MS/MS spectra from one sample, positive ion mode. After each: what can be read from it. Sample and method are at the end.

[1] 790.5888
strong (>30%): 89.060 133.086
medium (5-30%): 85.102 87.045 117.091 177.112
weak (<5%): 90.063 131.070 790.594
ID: Likely formula C39H80O14 ([M+NH4]+, ion C39H84NO14+). Confidence 0.84. Retention time: 5.5 min.
Candidates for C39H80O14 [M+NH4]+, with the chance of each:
CCCCCCCCCCCCCOCCOCCOCCOCCOCCOCCOCCOCCOCCOCCOCCOCCOCCO, p=0.45
CC(C)CCCCCCCCCCOCCOCCOCCOCCOCCOCCOCCOCCOCCOCCOCCOCCOCCO, p=0.05
something else, p=0.50
Annotated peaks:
85.102: C6H13+
87.045: C4H7O2+
89.060: C4H9O2+
117.091: C6H13O2+
131.070: C6H11O3+
133.086: C6H13O3+
177.112: C8H17O4+
790.594: C39H84NO14+ (precursor)

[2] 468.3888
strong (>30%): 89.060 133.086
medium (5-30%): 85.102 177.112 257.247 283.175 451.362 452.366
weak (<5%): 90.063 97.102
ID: Likely formula C24H50O7 ([M+NH4]+, ion C24H54NO7+). Confidence 0.81. Retention time: 5.5 min.
Candidates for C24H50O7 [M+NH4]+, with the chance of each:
Hexaethylene glycol monododecyl ether, CCCCCCCCCCCCOCCOCCOCCOCCOCCOCCO, p=0.38
CCCCCCCCCCC(C)OCCOCCOCCOCCOCCOCCO (in silico), p=0.05
something else, p=0.57
Annotated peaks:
85.102: C6H13+
97.102: C7H13+
257.247: C16H33O2+
283.175: C12H27O7+
451.362: C24H51O7+ (loss of NH3)

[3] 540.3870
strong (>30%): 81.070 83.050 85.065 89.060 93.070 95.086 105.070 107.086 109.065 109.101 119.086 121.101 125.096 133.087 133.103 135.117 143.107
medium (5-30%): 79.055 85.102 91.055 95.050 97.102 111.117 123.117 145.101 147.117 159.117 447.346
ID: Ion formula probably C30H54NO7+. This spectrum alone may not be enough to confirm it. Confidence 0.61. Retention time: 5.6 min.
Annotated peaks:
79.055: C6H7+
81.070: C6H9+
83.050: C5H7O+
85.065: C5H9O+
85.102: C6H13+
91.055: C7H7+
93.070: C7H9+
95.050: C6H7O+
95.086: C7H11+
97.102: C7H13+
105.070: C8H9+
107.086: C8H11+
109.065: C7H9O+
109.101: C8H13+
111.117: C8H15+
119.086: C9H11+
123.117: C9H15+
135.117: C10H15+
143.107: C8H15O2+
145.101: C11H13+
147.117: C11H15+
159.117: C12H15+
447.346: C28H47O4+ (loss of C2H7NO3)

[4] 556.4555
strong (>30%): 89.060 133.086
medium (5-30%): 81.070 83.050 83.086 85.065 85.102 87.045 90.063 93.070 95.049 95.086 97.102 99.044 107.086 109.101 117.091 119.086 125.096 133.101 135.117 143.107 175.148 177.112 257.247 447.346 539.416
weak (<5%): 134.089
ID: Ion formula probably C32H62NO6+. This spectrum alone may not be enough to confirm it. Confidence 0.53. Retention time: 5.6 min.
Annotated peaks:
81.070: C6H9+
83.050: C5H7O+
83.086: C6H11+
85.065: C5H9O+
85.102: C6H13+
87.045: C4H7O2+
93.070: C7H9+
95.049: C6H7O+
95.086: C7H11+
97.102: C7H13+
99.044: C5H7O2+
107.086: C8H11+
109.101: C8H13+
117.091: C6H13O2+
119.086: C9H11+
133.101: C10H13+
135.117: C10H15+
143.107: C8H15O2+
175.148: C13H19+
257.247: C16H33O2+

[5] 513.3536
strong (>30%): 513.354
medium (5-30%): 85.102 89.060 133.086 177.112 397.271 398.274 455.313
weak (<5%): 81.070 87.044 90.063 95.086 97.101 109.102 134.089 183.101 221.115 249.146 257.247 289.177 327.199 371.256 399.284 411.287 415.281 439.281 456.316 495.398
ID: Likely formula C30H50O5 ([M+Na]+, ion C30H50NaO5+). Another ion of the same compound would help confirm this. Confidence 0.74. Retention time: 5.6 min.
Annotated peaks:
81.070: C6H9+
85.102: C6H13+
87.044: C4H7O2+
95.086: C7H11+
97.101: C7H13+
109.102: C8H13+
183.101: C10H15O3+
221.115: C11H18NaO3+
249.146: C13H22NaO3+
257.247: C16H33O2+
289.177: C16H26NaO3+
371.256: C22H36NaO3+
397.271: C24H38NaO3+
411.287: C25H40NaO3+
415.281: C24H40NaO4+ (loss of C6H10O)
439.281: C26H40NaO4+ (loss of C4H10O)
455.313: C27H44NaO4+ (loss of C3H6O)
513.354: C30H50NaO5+ (precursor)

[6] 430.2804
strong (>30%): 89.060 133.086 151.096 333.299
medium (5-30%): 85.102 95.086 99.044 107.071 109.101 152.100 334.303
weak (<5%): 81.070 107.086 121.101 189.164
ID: Small ions: 133.086 C6H13O3+, 109.101 C8H13+, 107.071 C4H11O3+, 99.044 C5H7O2+, 95.086 C7H11+, 89.060 C4H9O2+, 85.102 C6H13+. Commonly read as 133.086 (polyethylene glycol unit), 89.060 (polyethylene glycol unit), though other structures fit. Formula: undetermined. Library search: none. Retention time: 5.6 min.

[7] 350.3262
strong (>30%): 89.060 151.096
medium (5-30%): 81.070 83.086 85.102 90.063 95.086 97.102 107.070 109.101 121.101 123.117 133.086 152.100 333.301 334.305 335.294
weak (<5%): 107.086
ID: Tentatively 2-[2-(2-tridecoxyethoxy)ethoxy]ethanol, CCCCCCCCCCCCCOCCOCCOCCO or a related isomer (C19H40O4, [M+NH4]+). Confidence 0.55. Retention time: 5.7 min.
Candidates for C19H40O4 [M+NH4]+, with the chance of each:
2-[2-(2-tridecoxyethoxy)ethoxy]ethanol, CCCCCCCCCCCCCOCCOCCOCCO, p=0.55
something else, p=0.45
Annotated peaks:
81.070: C6H9+
83.086: C6H11+
85.102: C6H13+
95.086: C7H11+
97.102: C7H13+
107.070: C4H11O3+
107.086: C8H11+
109.101: C8H13+
123.117: C9H15+
151.096: C6H15O4+
333.301: C19H41O4+ (loss of NH3)

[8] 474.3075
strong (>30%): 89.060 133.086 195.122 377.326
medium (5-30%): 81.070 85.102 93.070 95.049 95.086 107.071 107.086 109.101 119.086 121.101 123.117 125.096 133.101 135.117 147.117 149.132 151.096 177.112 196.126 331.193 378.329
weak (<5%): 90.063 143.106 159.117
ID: Tentatively CCCCCCCCCCCCCOCCOCCOCCOCCOS(=O)(=O)O or a related isomer (C21H44O8S, [M+NH4]+). Confidence 0.59. Retention time: 5.7 min.
Candidates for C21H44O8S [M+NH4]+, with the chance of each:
CCCCCCCCCCCCCOCCOCCOCCOCCOS(=O)(=O)O, p=0.59
something else, p=0.41
Annotated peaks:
81.070: C6H9+
85.102: C6H13+
89.060: C4H9O2+
93.070: C7H9+
95.049: C6H7O+
95.086: C7H11+
107.071: C4H11O3+
107.086: C8H11+
109.101: C8H13+
119.086: C9H11+
123.117: C9H15+
133.086: C6H13O3+
133.101: C10H13+
135.117: C10H15+
143.106: C8H15O2+
147.117: C11H15+
149.132: C11H17+
151.096: C6H15O4+
159.117: C12H15+
177.112: C8H17O4+
195.122: C8H19O5+
377.326: C21H45O5+ (loss of H3NO3S)

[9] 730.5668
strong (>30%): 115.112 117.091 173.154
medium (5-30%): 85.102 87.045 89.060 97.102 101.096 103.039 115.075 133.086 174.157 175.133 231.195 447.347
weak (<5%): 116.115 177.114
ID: Tentatively CCCCCCCCCCCCCCCOCCOCCOCCOCCOCCOCCOCCOCCOCCOCCOCCO or a related isomer (C37H76O12, [M+NH4]+). This scan alone may not settle the call. Confidence 0.51. Retention time: 5.7 min.
Candidates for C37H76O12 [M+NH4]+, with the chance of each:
CCCCCCCCCCCCCCCOCCOCCOCCOCCOCCOCCOCCOCCOCCOCCOCCO, p=0.33
something else, p=0.67
Annotated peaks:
85.102: C6H13+
87.045: C4H7O2+
89.060: C4H9O2+
97.102: C7H13+
101.096: C6H13O+
103.039: C4H7O3+
115.075: C6H11O2+
115.112: C7H15O+
117.091: C6H13O2+
133.086: C6H13O3+
173.154: C10H21O2+
175.133: C9H19O3+
231.195: C13H27O3+

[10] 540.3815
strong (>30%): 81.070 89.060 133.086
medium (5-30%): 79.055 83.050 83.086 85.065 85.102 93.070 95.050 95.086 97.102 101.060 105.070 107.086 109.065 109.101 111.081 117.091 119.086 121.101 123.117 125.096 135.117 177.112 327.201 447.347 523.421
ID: Small ions: 135.117 C10H15+, 133.086 C6H13O3+, 123.117 C9H15+, 119.086 C9H11+, 117.091 C6H13O2+, 111.081 C7H11O+, 109.101 C8H13+, 109.065 C7H9O+, 107.086 C8H11+, 105.070 C8H9+, 101.060 C5H9O2+, 97.102 C7H13+, 95.086 C7H11+, 95.050 C6H7O+, 93.070 C7H9+, 89.060 C4H9O2+, 85.102 C6H13+, 85.065 C5H9O+, 83.086 C6H11+, 83.050 C5H7O+, 81.070 C6H9+, 79.055 C6H7+. Commonly read as 133.086 (polyethylene glycol unit), 89.060 (polyethylene glycol unit), though other structures fit. Formula: undetermined. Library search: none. Retention time: 5.7 min.

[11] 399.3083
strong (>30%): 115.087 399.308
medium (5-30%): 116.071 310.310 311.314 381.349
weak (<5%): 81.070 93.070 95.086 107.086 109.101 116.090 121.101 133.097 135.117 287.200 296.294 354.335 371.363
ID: Ion formula probably C21H44NaO5+. This scan alone may not settle the call. Retention time: 5.7 min.

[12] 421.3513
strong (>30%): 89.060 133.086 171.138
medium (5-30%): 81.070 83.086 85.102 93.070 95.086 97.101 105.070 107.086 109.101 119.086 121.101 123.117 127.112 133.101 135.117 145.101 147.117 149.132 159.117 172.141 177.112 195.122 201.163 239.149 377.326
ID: Ion formula probably C23H49O6+. This scan alone may not settle the call. Confidence 0.72. Retention time: 5.7 min.
Candidates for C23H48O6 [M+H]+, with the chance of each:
2-[2-[2-[2-(2-tridecoxyethoxy)ethoxy]ethoxy]ethoxy]ethanol, CCCCCCCCCCCCCOCCOCCOCCOCCOCCO, p=0.17
something else, p=0.83
Annotated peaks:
81.070: C6H9+
83.086: C6H11+
85.102: C6H13+
93.070: C7H9+
95.086: C7H11+
97.101: C7H13+
105.070: C8H9+
107.086: C8H11+
109.101: C8H13+
119.086: C9H11+
123.117: C9H15+
127.112: C8H15O+
133.101: C10H13+
135.117: C10H15+
145.101: C11H13+
147.117: C11H15+
149.132: C11H17+
159.117: C12H15+
171.138: C10H19O2+
195.122: C8H19O5+
201.163: C15H21+
239.149: C10H23O6+
377.326: C21H45O5+ (loss of C2H4O)

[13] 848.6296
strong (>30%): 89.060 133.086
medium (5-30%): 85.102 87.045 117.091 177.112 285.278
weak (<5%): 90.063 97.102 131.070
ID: Likely formula C42H86O15 ([M+NH4]+, ion C42H90NO15+). Class: Organooxygen compounds. Confidence 0.78. Retention time: 5.7 min.
Candidates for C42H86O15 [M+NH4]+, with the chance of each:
CCCCCCCCCCCCCCOCCOCCOCCOCCOCCOCCOCCOCCOCCOCCOCCOCCOCCOCCO, p=0.47
something else, p=0.53
Annotated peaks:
85.102: C6H13+
87.045: C4H7O2+
89.060: C4H9O2+
97.102: C7H13+
117.091: C6H13O2+
131.070: C6H11O3+
133.086: C6H13O3+
177.112: C8H17O4+
285.278: C18H37O2+

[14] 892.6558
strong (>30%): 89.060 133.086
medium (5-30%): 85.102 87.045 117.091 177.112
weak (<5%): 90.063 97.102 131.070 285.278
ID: Tentatively CCCCCCCCCCCCCCOCCOCCOCCOCCOCCOCCOCCOCCOCCOCCOCCOCCOCCOCCOCCO or a related isomer (C44H90O16, [M+NH4]+). Confidence 0.52. Retention time: 5.7 min.
Candidates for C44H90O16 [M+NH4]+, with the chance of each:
CCCCCCCCCCCCCCOCCOCCOCCOCCOCCOCCOCCOCCOCCOCCOCCOCCOCCOCCOCCO, p=0.33
something else, p=0.67
Annotated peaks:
85.102: C6H13+
87.045: C4H7O2+
89.060: C4H9O2+
97.102: C7H13+
117.091: C6H13O2+
131.070: C6H11O3+
133.086: C6H13O3+
177.112: C8H17O4+
285.278: C18H37O2+

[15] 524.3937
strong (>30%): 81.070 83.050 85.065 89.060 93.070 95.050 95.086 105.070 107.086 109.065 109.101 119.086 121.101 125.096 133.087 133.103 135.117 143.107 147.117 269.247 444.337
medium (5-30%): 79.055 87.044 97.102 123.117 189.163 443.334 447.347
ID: Likely formula C30H50O6 ([M+NH4]+, ion C30H54NO6+). Confidence 0.81. Retention time: 5.7 min.
Annotated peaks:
79.055: C6H7+
81.070: C6H9+
83.050: C5H7O+
85.065: C5H9O+
87.044: C4H7O2+
93.070: C7H9+
95.050: C6H7O+
95.086: C7H11+
97.102: C7H13+
105.070: C8H9+
107.086: C8H11+
109.065: C7H9O+
109.101: C8H13+
119.086: C9H11+
123.117: C9H15+
135.117: C10H15+
143.107: C8H15O2+
147.117: C11H15+
189.163: C14H21+
269.247: C17H33O2+
447.347: C28H47O4+ (loss of C2H7NO2)

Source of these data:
Listed for the study as a whole: Homo sapiens, environmental samples
Instrument: Orbitrap (Q-Exactive)
Study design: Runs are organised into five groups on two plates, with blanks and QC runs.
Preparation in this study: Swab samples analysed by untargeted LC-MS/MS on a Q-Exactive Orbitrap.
Material: swab
MassIVE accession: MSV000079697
